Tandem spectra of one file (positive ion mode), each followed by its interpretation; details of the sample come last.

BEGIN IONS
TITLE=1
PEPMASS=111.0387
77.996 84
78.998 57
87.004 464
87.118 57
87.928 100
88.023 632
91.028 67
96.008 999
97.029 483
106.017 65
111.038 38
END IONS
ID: Unknown. Observed at 172 s.

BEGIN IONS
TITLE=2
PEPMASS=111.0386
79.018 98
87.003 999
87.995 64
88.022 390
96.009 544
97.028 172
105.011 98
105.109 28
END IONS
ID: Unknown. Observed at 171 s.

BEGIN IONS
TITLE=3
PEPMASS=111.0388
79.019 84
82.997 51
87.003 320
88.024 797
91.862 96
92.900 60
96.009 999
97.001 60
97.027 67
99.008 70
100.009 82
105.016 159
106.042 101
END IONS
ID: Unknown. Observed at 181 s.

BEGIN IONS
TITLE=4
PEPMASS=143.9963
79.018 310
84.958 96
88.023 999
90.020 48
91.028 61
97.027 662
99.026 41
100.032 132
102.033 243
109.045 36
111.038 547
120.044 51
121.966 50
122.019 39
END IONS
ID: No annotation. Observed at 192 s.

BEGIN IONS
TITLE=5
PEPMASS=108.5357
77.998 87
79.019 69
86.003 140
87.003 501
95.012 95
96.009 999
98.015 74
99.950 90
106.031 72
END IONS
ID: No confident match or formula. Observed at 183 s.

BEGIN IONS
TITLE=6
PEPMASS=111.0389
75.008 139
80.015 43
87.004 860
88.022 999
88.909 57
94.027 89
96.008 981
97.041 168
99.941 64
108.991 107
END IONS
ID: Unassigned. Observed at 175 s.

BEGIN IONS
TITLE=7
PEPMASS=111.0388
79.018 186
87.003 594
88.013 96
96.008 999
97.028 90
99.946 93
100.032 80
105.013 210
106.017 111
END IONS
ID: Unknown. Observed at 172 s.

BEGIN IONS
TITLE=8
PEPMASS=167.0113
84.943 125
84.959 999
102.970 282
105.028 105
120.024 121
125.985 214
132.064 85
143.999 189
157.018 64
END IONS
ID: Likely inorganic or metal-containing ion. Observed at 177 s.

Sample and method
Source given for the study: Homo sapiens
Instrument: maXis
Run details: extract: SPE, 100% methanol elution; strain: Peptostreptococcus sp. CC14N; setting: anaerobic; medium: brain heart infusion broth; material: culture supernatant; method: C18 reverse phase, positive ESI, maXis Impact HD
Data set: HMP cultures full set
